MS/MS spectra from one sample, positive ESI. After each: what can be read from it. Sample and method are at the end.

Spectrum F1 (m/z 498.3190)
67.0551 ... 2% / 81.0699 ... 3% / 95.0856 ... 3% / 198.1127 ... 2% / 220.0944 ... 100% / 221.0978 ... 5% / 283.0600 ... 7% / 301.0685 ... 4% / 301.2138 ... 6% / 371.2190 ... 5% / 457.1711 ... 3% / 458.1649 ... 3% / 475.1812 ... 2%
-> Tentative composition C28H45NNaO5+. This ion alone may not settle the call. It comes off at 7.2 min.
Annotated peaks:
371.2190: C21H32NaO4+ (C7H13NO lost)
301.2138: C18H30NaO2+ (C10H15NO3 lost)
220.0944: C10H15NNaO3+

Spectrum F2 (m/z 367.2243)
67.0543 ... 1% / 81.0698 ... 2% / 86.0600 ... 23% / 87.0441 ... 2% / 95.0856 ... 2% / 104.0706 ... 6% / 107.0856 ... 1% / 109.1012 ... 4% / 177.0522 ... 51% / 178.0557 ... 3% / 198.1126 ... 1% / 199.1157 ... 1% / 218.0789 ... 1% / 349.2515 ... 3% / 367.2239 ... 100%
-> Ion C22H32NaO3+, likely [M+Na]+ of C22H32O3; structure open. This scan alone may not settle the call. It comes off at 7.3 min.
Annotated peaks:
367.2239: C22H32NaO3+ precursor
177.0522: C8H10NaO3+ (C14H22 lost)
109.1012: C8H13+
95.0856: C7H11+
87.0441: C4H7O2+

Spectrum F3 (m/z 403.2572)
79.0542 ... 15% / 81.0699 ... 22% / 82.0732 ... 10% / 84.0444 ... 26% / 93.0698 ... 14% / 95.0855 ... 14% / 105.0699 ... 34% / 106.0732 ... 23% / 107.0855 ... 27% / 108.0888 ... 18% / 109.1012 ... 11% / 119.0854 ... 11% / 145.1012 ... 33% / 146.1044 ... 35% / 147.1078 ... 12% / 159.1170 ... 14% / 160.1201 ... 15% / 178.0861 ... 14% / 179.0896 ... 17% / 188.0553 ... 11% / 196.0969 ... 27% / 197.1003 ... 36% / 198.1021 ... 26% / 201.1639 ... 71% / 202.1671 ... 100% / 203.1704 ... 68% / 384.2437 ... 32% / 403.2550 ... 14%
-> Fragments with one fitting formula: 159.1170 C12H15+, 145.1012 C11H13+, 119.0854 C9H11+, 109.1012 C8H13+, 107.0855 C8H11+, 105.0699 C8H9+, 95.0855 C7H11+, 93.0698 C7H9+, 84.0444 C4H6NO+, 81.0699 C6H9+, 79.0542 C6H7+. Often a marker: 84.0444 (glutamate or glutamine fragment); isomers are possible. It comes off at 7.3 min.

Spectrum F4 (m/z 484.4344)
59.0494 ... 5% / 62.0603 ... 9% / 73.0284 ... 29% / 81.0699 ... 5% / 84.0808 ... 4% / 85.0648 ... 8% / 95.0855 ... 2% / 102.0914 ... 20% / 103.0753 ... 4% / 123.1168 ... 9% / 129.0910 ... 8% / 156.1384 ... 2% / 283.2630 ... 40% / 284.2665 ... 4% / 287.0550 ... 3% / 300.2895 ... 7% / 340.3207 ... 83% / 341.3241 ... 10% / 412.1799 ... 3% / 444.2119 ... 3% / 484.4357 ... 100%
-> Tentative composition C29H58NO4+. It comes off at 7.3 min.
Annotated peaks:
484.4357: C29H58NO4+ precursor
340.3207: C21H42NO2+ (C8H16O2 lost)
300.2895: C18H38NO2+ (C11H20O2 lost)
283.2630: C18H35O2+
129.0910: C7H13O2+
123.1168: C9H15+
103.0753: C5H11O2+
102.0914: C5H12NO+
85.0648: C5H9O+
84.0808: C5H10N+
81.0699: C6H9+
73.0284: C3H5O2+
62.0603: C2H8NO+
59.0494: C3H7O+

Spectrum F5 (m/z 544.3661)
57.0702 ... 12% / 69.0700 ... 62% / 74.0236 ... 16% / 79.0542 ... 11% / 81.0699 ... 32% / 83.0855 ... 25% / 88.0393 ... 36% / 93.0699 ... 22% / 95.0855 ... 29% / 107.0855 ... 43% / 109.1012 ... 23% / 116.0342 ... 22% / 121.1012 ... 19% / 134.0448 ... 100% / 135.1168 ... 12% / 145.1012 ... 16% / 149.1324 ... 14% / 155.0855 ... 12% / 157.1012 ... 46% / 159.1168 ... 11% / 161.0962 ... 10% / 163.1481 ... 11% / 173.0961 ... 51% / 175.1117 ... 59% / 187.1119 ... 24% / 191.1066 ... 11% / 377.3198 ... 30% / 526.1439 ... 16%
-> Fragments with one fitting formula: 163.1481 C12H19+, 159.1168 C12H15+, 157.1012 C12H13+, 155.0855 C12H11+, 149.1324 C11H17+, 145.1012 C11H13+, 135.1168 C10H15+, 121.1012 C9H13+, 116.0342 C4H6NO3+, 109.1012 C8H13+, 107.0855 C8H11+, 95.0855 C7H11+, 93.0699 C7H9+, 88.0393 C3H6NO2+, 83.0855 C6H11+, 81.0699 C6H9+, 79.0542 C6H7+, 74.0236 C2H4NO2+, 69.0700 C5H9+, 57.0702 C4H9+. Formula candidates: C29H54NO6S+ (score 0.49, explains 96%). It comes off at 7.3 min.

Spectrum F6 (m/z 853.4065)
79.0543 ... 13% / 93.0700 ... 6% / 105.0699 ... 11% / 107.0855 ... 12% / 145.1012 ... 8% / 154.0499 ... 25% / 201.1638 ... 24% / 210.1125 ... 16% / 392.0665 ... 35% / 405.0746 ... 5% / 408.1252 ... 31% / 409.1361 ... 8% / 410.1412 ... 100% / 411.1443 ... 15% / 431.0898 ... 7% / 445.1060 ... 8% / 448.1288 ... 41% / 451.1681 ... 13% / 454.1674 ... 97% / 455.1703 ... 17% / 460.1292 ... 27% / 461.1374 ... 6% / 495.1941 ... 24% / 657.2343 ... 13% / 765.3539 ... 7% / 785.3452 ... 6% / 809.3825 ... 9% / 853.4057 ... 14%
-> Fragments with one fitting formula: 154.0499 C7H8NO3+, 145.1012 C11H13+, 107.0855 C8H11+, 105.0699 C8H9+, 93.0700 C7H9+, 79.0543 C6H7+. It comes off at 7.3 min.

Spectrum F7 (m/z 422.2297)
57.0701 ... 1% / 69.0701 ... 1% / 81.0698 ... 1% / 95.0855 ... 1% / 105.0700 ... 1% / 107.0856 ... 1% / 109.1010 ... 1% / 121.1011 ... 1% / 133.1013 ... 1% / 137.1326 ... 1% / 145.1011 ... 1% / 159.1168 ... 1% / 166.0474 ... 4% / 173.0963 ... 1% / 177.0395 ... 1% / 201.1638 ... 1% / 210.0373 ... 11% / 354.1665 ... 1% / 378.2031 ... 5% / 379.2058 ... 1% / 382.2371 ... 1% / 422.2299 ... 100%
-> Tentative composition C24H33NNaO4+. It comes off at 7.3 min.

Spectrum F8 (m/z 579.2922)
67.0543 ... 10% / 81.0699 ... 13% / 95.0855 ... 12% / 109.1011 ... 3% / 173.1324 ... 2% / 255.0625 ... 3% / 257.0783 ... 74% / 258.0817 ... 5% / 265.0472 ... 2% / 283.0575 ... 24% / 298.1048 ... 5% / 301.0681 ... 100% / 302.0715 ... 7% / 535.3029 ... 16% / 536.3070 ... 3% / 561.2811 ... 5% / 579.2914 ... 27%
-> Tentative composition C32H44NaO8+. It comes off at 7.3 min.
Annotated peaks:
579.2914: C32H44NaO8+ precursor
561.2811: C32H42NaO7+ (H2O lost)
535.3029: C31H44NaO6+ (CO2 lost)
301.0681: C14H14NaO6+
283.0575: C14H12NaO5+
257.0783: C13H14NaO4+
95.0855: C7H11+
81.0699: C6H9+
67.0543: C5H7+

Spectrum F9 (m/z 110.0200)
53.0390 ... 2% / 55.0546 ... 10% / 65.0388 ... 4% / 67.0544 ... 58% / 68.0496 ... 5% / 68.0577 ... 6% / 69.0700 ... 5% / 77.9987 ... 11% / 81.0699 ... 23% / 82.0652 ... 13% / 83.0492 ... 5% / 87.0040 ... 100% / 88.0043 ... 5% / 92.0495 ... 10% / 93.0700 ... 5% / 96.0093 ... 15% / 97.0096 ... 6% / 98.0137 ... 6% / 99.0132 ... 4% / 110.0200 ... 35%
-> Likely magnesium adduct ion: MgC2H4N3O+. This scan alone may not settle the call. It comes off at 7.3 min.

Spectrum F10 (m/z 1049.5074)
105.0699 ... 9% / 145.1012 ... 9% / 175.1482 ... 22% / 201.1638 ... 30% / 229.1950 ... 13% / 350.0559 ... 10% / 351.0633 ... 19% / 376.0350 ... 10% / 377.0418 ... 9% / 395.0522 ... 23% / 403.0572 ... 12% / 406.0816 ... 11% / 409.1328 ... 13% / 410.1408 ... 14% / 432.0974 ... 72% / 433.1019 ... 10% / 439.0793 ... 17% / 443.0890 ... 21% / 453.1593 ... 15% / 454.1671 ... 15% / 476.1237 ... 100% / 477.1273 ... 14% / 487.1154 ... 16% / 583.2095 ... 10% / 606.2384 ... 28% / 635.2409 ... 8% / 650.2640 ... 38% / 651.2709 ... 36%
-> Fragments with one fitting formula: 145.1012 C11H13+, 105.0699 C8H9+. It comes off at 7.3 min.

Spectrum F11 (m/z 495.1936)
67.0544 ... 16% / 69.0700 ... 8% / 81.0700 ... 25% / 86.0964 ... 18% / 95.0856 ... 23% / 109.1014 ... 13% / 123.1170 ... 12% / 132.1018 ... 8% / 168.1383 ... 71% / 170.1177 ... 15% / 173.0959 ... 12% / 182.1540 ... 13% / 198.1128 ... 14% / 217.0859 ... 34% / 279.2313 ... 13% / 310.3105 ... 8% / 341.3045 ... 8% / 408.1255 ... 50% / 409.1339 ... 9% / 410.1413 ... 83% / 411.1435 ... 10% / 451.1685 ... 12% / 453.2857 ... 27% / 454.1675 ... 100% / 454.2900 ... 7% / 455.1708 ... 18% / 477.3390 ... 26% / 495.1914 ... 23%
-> Fragments with one fitting formula: 170.1177 C9H16NO2+, 168.1383 C10H18NO+, 132.1018 C6H14NO2+, 123.1170 C9H15+, 109.1014 C8H13+, 95.0856 C7H11+, 86.0964 C5H12N+, 81.0700 C6H9+, 69.0700 C5H9+, 67.0544 C5H7+. Often a marker: 86.0964 (leucine or isoleucine immonium); isomers are possible. It comes off at 7.3 min.

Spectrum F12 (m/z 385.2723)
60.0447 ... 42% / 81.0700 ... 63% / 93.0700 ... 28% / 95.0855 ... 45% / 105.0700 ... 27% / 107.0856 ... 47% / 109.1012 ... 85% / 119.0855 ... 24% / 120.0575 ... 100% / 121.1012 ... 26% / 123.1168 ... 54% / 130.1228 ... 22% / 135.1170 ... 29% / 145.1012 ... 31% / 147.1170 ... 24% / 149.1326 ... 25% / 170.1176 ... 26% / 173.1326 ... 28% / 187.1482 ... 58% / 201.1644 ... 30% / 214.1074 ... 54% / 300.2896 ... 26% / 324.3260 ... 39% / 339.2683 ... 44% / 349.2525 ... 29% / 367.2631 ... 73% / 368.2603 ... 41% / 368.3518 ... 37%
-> Tentative composition C25H37O3+. This scan alone may not settle the call. It comes off at 7.4 min.
Annotated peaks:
367.2631: C25H35O2+ (H2O lost)
349.2525: C25H33O+ (2 H2O lost)
339.2683: C24H35O+ (CH2O2 lost)
201.1644: C15H21+ (C10H16O3 lost)
187.1482: C14H19+ (C11H18O3 lost)
173.1326: C13H17+
149.1326: C11H17+
147.1170: C11H15+
145.1012: C11H13+
135.1170: C10H15+
123.1168: C9H15+
121.1012: C9H13+
120.0575: C8H8O+•
119.0855: C9H11+
109.1012: C8H13+
107.0856: C8H11+
105.0700: C8H9+
95.0855: C7H11+
93.0700: C7H9+
81.0700: C6H9+

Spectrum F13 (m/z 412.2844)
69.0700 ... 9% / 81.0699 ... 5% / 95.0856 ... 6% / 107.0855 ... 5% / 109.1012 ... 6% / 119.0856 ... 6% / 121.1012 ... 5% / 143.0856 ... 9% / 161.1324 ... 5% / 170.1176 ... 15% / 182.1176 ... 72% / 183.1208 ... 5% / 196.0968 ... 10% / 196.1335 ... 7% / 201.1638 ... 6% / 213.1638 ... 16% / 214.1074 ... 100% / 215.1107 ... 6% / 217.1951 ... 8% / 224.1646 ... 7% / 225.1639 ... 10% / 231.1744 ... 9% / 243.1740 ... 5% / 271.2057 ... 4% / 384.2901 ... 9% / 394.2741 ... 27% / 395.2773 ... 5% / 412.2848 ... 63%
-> The ion is C26H38NO3+. Likely class: Prenol lipids. It comes off at 7.4 min.
Annotated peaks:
412.2848: C26H38NO3+ precursor
394.2741: C26H36NO2+ (H2O lost)
384.2901: C25H38NO2+ (CO lost)
271.2057: C19H27O+ (C7H11NO2 lost)
243.1740: C17H23O+ (C9H15NO2 lost)
231.1744: C16H23O+ (C10H15NO2 lost)
225.1639: C17H21+ (C9H17NO3 lost)
224.1646: C13H22NO2+ (C13H16O lost)
217.1951: C16H25+ (C10H13NO3 lost)
213.1638: C16H21+ (C10H17NO3 lost)
201.1638: C15H21+
196.1335: C11H18NO2+
196.0968: C10H14NO3+
182.1176: C10H16NO2+
170.1176: C9H16NO2+
161.1324: C12H17+
143.0856: C11H11+
121.1012: C9H13+
119.0856: C9H11+
109.1012: C8H13+
107.0855: C8H11+
95.0856: C7H11+
81.0699: C6H9+
69.0700: C5H9+

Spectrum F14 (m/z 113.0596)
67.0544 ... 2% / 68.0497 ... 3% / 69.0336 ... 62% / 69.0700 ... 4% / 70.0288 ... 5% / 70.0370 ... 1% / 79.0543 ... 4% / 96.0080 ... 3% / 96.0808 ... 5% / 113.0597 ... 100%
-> Tentatively (Hydroxyethyl)methacrylate, C=C(C)C(=O)OCCO (C6H10O3, [M+H-H2O]+). It comes off at 7.4 min.
Structure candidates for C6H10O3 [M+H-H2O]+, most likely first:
(Hydroxyethyl)methacrylate, C=C(C)C(=O)OCCO, p=67%
other, p=33%
Annotated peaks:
113.0597: C6H9O2+ precursor
69.0700: C5H9+ (CO2 lost)
69.0336: C4H5O+ (C2H4O lost)

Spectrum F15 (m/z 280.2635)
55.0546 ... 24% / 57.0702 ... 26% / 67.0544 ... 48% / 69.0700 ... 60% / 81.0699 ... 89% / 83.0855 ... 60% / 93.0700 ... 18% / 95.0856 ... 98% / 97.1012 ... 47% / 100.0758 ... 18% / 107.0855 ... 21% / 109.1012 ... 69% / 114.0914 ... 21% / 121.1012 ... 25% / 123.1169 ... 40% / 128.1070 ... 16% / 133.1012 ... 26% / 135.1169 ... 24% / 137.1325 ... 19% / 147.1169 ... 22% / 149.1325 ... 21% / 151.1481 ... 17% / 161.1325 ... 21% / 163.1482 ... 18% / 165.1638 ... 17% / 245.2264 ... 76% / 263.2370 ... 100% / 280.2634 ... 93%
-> A weak lead: FA 18:2 amide, C18H33NO, [M+H]+. It comes off at 7.4 min.
Annotated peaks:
280.2634: C18H34NO+ precursor
263.2370: C18H31O+ (NH3 lost)
245.2264: C18H29+ (H2O + NH3 lost)
165.1638: C12H21+ (C6H13NO lost)
163.1482: C12H19+ (C6H15NO lost)
151.1481: C11H19+ (C7H15NO lost)
149.1325: C11H17+ (C7H17NO lost)
147.1169: C11H15+ (C7H19NO lost)
137.1325: C10H17+ (C8H17NO lost)
135.1169: C10H15+ (C8H19NO lost)
133.1012: C10H13+ (C8H21NO lost)
128.1070: C7H14NO+ (C11H20 lost)
123.1169: C9H15+ (C9H19NO lost)
121.1012: C9H13+ (C9H21NO lost)
114.0914: C6H12NO+ (C12H22 lost)
109.1012: C8H13+ (C10H21NO lost)
107.0855: C8H11+ (C10H23NO lost)
100.0758: C5H10NO+ (C13H24 lost)
97.1012: C7H13+ (C11H21NO lost)
95.0856: C7H11+ (C11H23NO lost)
93.0700: C7H9+ (C11H25NO lost)
83.0855: C6H11+ (C12H23NO lost)
81.0699: C6H9+ (C12H25NO lost)
69.0700: C5H9+
67.0544: C5H7+
57.0702: C4H9+
55.0546: C4H7+

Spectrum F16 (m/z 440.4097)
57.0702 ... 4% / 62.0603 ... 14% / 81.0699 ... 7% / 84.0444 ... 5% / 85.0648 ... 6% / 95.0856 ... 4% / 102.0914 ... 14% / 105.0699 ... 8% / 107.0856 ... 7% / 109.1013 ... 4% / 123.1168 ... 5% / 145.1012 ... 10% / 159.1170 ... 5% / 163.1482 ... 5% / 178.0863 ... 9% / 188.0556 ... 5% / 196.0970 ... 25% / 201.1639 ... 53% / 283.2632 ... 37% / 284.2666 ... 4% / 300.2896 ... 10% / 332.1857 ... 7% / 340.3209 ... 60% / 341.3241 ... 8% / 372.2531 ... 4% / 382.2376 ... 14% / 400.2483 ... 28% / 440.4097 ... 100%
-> Tentative composition C27H54NO3+. It comes off at 7.4 min.
Structure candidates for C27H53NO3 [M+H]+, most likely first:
CCCCCCCCCCCCCCCC(=O)OCCN1C(C)(C)CC(O)CC1(C)C (in silico), p=14%
other, p=86%
Annotated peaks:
440.4097: C27H54NO3+ precursor
340.3209: C21H42NO2+ (C6H12O lost)
300.2896: C18H38NO2+ (C9H16O lost)
283.2632: C18H35O2+ (C9H19NO lost)
201.1639: C15H21+
163.1482: C12H19+
159.1170: C12H15+
145.1012: C11H13+
123.1168: C9H15+
109.1013: C8H13+
107.0856: C8H11+
105.0699: C8H9+
102.0914: C5H12NO+
95.0856: C7H11+
85.0648: C5H9O+
84.0444: C4H6NO+
81.0699: C6H9+
62.0603: C2H8NO+
57.0702: C4H9+

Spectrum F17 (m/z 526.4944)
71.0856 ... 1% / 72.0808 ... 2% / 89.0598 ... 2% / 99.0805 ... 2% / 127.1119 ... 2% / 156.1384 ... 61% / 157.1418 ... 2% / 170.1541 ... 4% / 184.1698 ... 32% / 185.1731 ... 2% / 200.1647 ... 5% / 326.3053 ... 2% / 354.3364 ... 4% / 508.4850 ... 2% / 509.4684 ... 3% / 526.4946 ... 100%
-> Tentative composition C31H64N3O3+. This scan alone may not settle the call. It comes off at 7.4 min.
Annotated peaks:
526.4946: C31H64N3O3+ precursor
509.4684: C31H61N2O3+ (NH3 lost)
354.3364: C22H44NO2+ (C9H20N2O lost)
200.1647: C11H22NO2+
184.1698: C11H22NO+
170.1541: C10H20NO+
156.1384: C9H18NO+

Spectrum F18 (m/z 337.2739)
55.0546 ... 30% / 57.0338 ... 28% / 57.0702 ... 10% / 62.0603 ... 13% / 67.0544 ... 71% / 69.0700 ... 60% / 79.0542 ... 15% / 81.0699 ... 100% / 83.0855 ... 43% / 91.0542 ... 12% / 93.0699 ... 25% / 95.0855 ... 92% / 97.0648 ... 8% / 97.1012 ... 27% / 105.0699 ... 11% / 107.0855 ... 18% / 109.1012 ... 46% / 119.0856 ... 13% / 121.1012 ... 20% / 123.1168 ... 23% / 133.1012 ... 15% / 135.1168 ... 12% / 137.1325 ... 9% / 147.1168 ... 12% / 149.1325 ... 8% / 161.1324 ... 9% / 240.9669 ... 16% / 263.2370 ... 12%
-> Fragments with one fitting formula: 161.1324 C12H17+, 149.1325 C11H17+, 147.1168 C11H15+, 137.1325 C10H17+, 135.1168 C10H15+, 133.1012 C10H13+, 123.1168 C9H15+, 121.1012 C9H13+, 119.0856 C9H11+, 109.1012 C8H13+, 107.0855 C8H11+, 105.0699 C8H9+, 97.1012 C7H13+, 97.0648 C6H9O+, 95.0855 C7H11+, 93.0699 C7H9+, 91.0542 C7H7+, 83.0855 C6H11+, 81.0699 C6H9+, 79.0542 C6H7+, 69.0700 C5H9+, 67.0544 C5H7+, 62.0603 C2H8NO+, 57.0702 C4H9+, 57.0338 C3H5O+, 55.0546 C4H7+. It comes off at 7.5 min.

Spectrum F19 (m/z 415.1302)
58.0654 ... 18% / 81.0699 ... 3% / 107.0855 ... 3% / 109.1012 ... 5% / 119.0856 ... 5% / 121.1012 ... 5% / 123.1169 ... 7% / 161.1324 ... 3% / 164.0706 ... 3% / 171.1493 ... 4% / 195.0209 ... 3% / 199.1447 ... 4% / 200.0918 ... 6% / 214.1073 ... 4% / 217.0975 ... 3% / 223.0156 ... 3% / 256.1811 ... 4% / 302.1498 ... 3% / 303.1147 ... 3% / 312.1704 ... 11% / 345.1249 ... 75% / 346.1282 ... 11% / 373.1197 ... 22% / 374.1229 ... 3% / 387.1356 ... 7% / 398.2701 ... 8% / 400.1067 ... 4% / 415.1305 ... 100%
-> Ion C23H24ClO5+, likely [M+H]+ of C23H23ClO5; structure open. It comes off at 7.5 min.
Structure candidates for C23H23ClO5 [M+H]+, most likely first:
CCC(C)C=C(C)C=CC1=CC2=C(Cl)C3=C(C(C)=O)C(=O)OC3(C)C(=O)C2=CO1, p=20%
Rubrorotiorin, CCC(C)C=C(C)C=CC1=CC2=C(Cl)C(=O)C3(C)OC(=O)C(C(C)=O)=C3C2=CO1, p=19%
other, p=61%
Annotated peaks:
415.1305: C23H24ClO5+ precursor
387.1356: C22H24ClO4+ (CO lost)
373.1197: C21H22ClO4+ (C2H2O lost)
345.1249: C20H22ClO3+ (C3H2O2 lost)
303.1147: C18H20ClO2+ (C5H4O3 lost)
195.0209: C10H8ClO2+
161.1324: C12H17+
123.1169: C9H15+
121.1012: C9H13+
119.0856: C9H11+
109.1012: C8H13+
81.0699: C6H9+

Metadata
Organism: Alternaria
MS platform: Q Exactive
Material: fungal culture extract
Method: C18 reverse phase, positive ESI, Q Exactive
Extract: ethyl acetate
Time: 3 weeks
Project: Chemical and Genetic Fungal Diversity
